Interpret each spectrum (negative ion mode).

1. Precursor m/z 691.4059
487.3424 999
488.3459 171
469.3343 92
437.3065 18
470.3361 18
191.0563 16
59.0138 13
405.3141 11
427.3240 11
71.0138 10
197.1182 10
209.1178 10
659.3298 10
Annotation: Tentatively CC(=O)OCC1OC(OC(=O)C23CCC(C)C(C)(O)C2C2=CCC4C5(C)CC(O)C(O)C(C)(C)C5CCC4(C)C2(C)CC3)C(O)C(O)C1O or a related isomer (C38H60O11, [M-H]-). CE 27.5.
Structure candidates for C38H60O11 [M-H]-, most likely first: CC(=O)OCC1OC(OC(=O)C23CCC(C)C(C)(O)C2C2=CCC4C5(C)CC(O)C(O)C(C)(C)C5CCC4(C)C2(C)CC3)C(O)C(O)C1O: 0.29; none of these: 0.71
Peaks: m/z 469.3343 C30H45O4-; m/z 487.3424 C30H47O5-

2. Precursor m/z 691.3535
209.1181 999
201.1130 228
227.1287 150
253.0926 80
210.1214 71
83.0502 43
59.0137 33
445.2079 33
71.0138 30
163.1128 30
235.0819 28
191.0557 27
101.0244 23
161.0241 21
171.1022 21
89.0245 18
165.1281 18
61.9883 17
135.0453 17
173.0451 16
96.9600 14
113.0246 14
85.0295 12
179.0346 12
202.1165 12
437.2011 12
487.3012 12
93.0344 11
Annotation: Tentative composition C33H55O15-. CE 27.5.
Peaks: m/z 83.0502 C5H7O-; m/z 201.1130 C10H17O4-; m/z 209.1181 C12H17O3-; m/z 227.1287 C12H19O4-; m/z 253.0926 C9H17O8-

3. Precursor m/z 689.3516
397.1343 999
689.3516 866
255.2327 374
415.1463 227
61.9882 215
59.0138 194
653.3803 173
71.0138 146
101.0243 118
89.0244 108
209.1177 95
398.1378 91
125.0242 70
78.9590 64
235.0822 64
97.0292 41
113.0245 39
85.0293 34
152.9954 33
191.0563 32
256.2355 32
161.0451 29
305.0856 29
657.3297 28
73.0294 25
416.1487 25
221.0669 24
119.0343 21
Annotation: Small ions: 125.0242 C6H5O3-, 101.0243 C4H5O3-, 89.0244 C3H5O3-, 71.0138 C3H3O2-, 59.0138 C2H3O2-. No formula scored well. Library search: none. CE 27.5.

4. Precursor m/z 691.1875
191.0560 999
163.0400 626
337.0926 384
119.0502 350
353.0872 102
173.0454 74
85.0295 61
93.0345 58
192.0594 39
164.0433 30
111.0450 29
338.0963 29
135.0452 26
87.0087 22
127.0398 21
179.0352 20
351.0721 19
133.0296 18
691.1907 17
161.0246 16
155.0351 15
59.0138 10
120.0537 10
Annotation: C32H35O17-; most likely C32H36O17 as [M-H]-. No structure assigned. Likely class: Organooxygen compounds. CE 27.5.
Peaks: m/z 85.0295 C4H5O2-; m/z 93.0345 C6H5O-; m/z 119.0502 C8H7O-; m/z 163.0400 C9H7O3-; m/z 173.0454 C7H9O5-; m/z 191.0560 C7H11O6-; m/z 337.0926 C16H17O8-; m/z 691.1907 C32H35O17- precursor

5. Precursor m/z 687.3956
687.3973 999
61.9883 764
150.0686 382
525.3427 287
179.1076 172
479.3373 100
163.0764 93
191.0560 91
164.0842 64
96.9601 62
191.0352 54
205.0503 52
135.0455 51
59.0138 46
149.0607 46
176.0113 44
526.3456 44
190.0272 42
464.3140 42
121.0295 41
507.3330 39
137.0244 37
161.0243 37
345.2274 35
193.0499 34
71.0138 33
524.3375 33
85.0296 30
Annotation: Precursor loses C6H10O5 to 525.3427. Small ions: 59.0138 C2H3O2-. No formula scored well. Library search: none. CE 27.5.

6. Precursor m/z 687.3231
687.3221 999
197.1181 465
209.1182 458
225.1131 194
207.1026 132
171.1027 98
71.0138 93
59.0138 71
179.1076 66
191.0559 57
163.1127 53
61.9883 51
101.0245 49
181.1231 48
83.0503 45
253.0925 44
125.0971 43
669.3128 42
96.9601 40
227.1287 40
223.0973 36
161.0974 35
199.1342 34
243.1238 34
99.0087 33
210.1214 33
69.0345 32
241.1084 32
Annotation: Tentative composition C33H51O15-. CE 27.5.
Peaks: m/z 59.0138 C2H3O2-; m/z 69.0345 C4H5O-; m/z 71.0138 C3H3O2-; m/z 83.0503 C5H7O-; m/z 99.0087 C4H3O3-; m/z 101.0245 C4H5O3-; m/z 125.0971 C8H13O-; m/z 161.0974 C11H13O-; m/z 163.1127 C11H15O-; m/z 171.1027 C9H15O3-; m/z 179.1076 C11H15O2-; m/z 181.1231 C11H17O2-; m/z 191.0559 C7H11O6-; m/z 197.1181 C11H17O3-; m/z 199.1342 C11H19O3-; m/z 207.1026 C12H15O3-; m/z 209.1182 C12H17O3-; m/z 223.0973 C12H15O4-; m/z 225.1131 C12H17O4-; m/z 227.1287 C12H19O4-; m/z 241.1084 C12H17O5-; m/z 243.1238 C12H19O5-; m/z 253.0925 C9H17O8-; m/z 669.3128 C33H49O14- (H2O lost); m/z 687.3221 C33H51O15- precursor

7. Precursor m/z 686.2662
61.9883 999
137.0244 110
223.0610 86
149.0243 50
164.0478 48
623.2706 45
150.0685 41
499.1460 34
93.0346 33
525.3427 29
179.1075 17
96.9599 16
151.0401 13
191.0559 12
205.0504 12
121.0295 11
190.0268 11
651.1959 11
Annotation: Candidate ion formulas, none certain: C31H44NO16-, score 0.89. Under C31H44NO16-: fragment formulas: 223.0610 C11H11O5-, 149.0243 C8H5O3-, 137.0244 C7H5O3-. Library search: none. CE 27.5.

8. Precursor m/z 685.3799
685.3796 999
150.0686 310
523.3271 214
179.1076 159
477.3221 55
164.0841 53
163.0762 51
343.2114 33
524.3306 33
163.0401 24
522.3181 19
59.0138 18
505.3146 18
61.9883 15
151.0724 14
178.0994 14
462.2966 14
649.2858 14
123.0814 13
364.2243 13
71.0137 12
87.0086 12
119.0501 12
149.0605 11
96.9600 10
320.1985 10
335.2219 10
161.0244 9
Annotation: Tentative composition C35H57O13-. CE 27.5.
Peaks: m/z 59.0138 C2H3O2-; m/z 123.0814 C8H11O-; m/z 150.0686 C9H10O2-•; m/z 163.0401 C9H7O3-; m/z 163.0762 C10H11O2-; m/z 164.0841 C10H12O2-•; m/z 179.1076 C11H15O2-; m/z 477.3221 C28H45O6-; m/z 523.3271 C29H47O8-; m/z 685.3796 C35H57O13- precursor

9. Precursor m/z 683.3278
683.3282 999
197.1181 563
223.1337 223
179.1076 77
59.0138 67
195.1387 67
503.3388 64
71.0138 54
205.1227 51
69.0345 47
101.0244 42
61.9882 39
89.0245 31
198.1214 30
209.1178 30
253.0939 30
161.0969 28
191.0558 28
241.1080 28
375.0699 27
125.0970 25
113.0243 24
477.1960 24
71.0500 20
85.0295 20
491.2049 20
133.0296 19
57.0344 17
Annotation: Tentative composition C34H51O14-. CE 27.5.
Peaks: m/z 59.0138 C2H3O2-; m/z 69.0345 C4H5O-; m/z 71.0138 C3H3O2-; m/z 89.0245 C3H5O3-; m/z 101.0244 C4H5O3-; m/z 113.0243 C5H5O3-; m/z 125.0970 C8H13O-; m/z 161.0969 C11H13O-; m/z 179.1076 C11H15O2-; m/z 191.0558 C7H11O6-; m/z 195.1387 C12H19O2-; m/z 197.1181 C11H17O3-; m/z 209.1178 C12H17O3-; m/z 223.1337 C13H19O3-; m/z 241.1080 C12H17O5-; m/z 253.0939 C9H17O8-; m/z 503.3388 C30H47O6-; m/z 683.3282 C34H51O14- precursor

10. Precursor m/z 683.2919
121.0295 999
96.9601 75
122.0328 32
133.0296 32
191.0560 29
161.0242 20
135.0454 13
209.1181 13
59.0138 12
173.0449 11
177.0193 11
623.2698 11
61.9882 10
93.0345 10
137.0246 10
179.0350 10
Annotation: Tentative composition C33H47O15-. CE 27.5.
Peaks: m/z 121.0295 C7H5O2-

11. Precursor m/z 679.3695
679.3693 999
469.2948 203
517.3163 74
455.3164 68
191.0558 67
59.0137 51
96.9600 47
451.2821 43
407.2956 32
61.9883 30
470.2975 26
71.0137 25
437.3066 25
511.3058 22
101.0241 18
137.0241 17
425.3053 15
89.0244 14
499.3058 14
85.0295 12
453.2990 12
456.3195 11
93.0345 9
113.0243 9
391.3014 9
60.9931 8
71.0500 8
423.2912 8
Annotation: The ion is C36H55O12-. CE 27.5.

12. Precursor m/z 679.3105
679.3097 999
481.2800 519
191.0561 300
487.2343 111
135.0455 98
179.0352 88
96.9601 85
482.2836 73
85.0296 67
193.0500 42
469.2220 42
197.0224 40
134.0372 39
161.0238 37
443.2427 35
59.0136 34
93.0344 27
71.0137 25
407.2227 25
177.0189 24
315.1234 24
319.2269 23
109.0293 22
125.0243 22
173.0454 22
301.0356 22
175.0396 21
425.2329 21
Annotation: Small ions: 93.0344 C6H5O-, 85.0296 C4H5O2-, 59.0136 C2H3O2-. No formula scored well. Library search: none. CE 27.5.

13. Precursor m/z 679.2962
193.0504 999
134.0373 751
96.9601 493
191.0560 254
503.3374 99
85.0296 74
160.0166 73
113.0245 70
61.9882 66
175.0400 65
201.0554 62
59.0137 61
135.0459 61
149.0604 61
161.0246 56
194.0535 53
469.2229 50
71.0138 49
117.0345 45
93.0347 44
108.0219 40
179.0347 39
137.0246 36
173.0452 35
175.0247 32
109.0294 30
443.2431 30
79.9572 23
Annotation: Small ions: 113.0245 C5H5O3-, 85.0296 C4H5O2-, 59.0137 C2H3O2-. No formula scored well. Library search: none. CE 27.5.

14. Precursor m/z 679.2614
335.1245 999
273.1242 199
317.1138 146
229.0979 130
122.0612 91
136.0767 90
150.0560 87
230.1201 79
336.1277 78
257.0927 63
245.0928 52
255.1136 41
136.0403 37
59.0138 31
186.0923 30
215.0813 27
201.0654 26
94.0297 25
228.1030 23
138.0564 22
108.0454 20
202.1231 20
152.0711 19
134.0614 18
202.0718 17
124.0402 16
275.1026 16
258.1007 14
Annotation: Small ions: 136.0767 C8H10NO-, 122.0612 C7H8NO-. No formula scored well. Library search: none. CE 27.5.

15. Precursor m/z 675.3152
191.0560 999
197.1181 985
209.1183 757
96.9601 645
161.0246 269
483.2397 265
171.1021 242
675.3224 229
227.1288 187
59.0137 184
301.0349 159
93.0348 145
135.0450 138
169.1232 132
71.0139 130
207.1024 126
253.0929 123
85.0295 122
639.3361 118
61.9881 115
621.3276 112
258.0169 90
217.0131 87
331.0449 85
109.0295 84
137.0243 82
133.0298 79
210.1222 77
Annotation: Small ions: 137.0243 C7H5O3-, 109.0295 C6H5O2-, 93.0348 C6H5O-, 85.0295 C4H5O2-, 71.0139 C3H3O2-, 59.0137 C2H3O2-. No formula scored well. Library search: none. CE 27.5.

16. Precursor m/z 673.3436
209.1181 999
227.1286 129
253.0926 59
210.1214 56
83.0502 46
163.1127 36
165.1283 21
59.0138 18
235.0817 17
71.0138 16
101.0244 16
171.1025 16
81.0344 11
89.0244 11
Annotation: Probably MGDG 24:4;O4, C33H54O14, as [M-H]-. CE 27.5.
Peaks: m/z 83.0502 C5H7O-; m/z 209.1181 C12H17O3-; m/z 227.1286 C12H19O4-; m/z 253.0926 C9H17O8-

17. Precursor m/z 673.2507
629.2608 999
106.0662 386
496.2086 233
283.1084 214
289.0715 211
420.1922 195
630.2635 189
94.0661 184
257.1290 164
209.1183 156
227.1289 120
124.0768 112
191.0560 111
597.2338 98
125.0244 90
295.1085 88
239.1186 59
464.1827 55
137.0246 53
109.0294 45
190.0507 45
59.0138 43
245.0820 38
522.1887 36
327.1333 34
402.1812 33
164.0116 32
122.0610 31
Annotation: Precursor loses CO2 to 629.2608. Small ions: 125.0244 C6H5O3-, 124.0768 C7H10NO-, 106.0662 C7H8N-, 94.0661 C6H8N-. No formula scored well. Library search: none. CE 27.5.

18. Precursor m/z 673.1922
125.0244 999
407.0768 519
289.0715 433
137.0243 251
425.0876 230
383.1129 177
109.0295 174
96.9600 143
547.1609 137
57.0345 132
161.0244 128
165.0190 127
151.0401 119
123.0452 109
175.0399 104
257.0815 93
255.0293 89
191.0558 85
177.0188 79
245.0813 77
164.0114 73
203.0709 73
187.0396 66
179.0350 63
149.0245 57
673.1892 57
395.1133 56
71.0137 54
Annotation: C36H33O13-; most likely C36H34O13 as [M-H]-. No structure assigned. CE 27.5.
Peaks: m/z 57.0345 C3H5O-; m/z 71.0137 C3H3O2-; m/z 109.0295 C6H5O2-; m/z 123.0452 C7H7O2-; m/z 125.0244 C6H5O3-; m/z 137.0243 C7H5O3-; m/z 149.0245 C8H5O3-; m/z 151.0401 C8H7O3-; m/z 161.0244 C9H5O3-; m/z 165.0190 C8H5O4-; m/z 175.0399 C10H7O3-; m/z 177.0188 C9H5O4-; m/z 179.0350 C9H7O4-; m/z 187.0396 C11H7O3-; m/z 191.0558 C7H11O6-; m/z 203.0709 C12H11O3-; m/z 257.0815 C15H13O4-; m/z 289.0715 C15H13O6-; m/z 395.1133 C22H19O7-; m/z 407.0768 C22H15O8-; m/z 425.0876 C22H17O9-; m/z 547.1609 C30H27O10-; m/z 673.1892 C36H33O13- precursor

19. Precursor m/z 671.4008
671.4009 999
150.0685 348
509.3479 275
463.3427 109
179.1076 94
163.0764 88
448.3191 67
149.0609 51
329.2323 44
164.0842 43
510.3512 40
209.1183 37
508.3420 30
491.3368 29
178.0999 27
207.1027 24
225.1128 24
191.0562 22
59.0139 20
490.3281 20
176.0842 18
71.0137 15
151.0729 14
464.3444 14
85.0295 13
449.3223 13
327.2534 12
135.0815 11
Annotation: C35H59O12-; most likely C35H60O12 as [M-H]-. No structure assigned. Likely class: Prenol lipids. CE 27.5.
Peaks: m/z 59.0139 C2H3O2-; m/z 71.0137 C3H3O2-; m/z 149.0609 C9H9O2-; m/z 150.0685 C9H10O2-•; m/z 163.0764 C10H11O2-; m/z 164.0842 C10H12O2-•; m/z 179.1076 C11H15O2-; m/z 191.0562 C7H11O6-; m/z 207.1027 C12H15O3-; m/z 209.1183 C12H17O3-; m/z 225.1128 C12H17O4-; m/z 448.3191 C27H44O5-•; m/z 463.3427 C28H47O5-; m/z 509.3479 C29H49O7-; m/z 671.4009 C35H59O12- precursor

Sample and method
Source given for the study: Coffea arabica
Acquired on: Q Exactive
Project: Reference metabolome of Coffea arabica, several tissues, redundant spectra removed
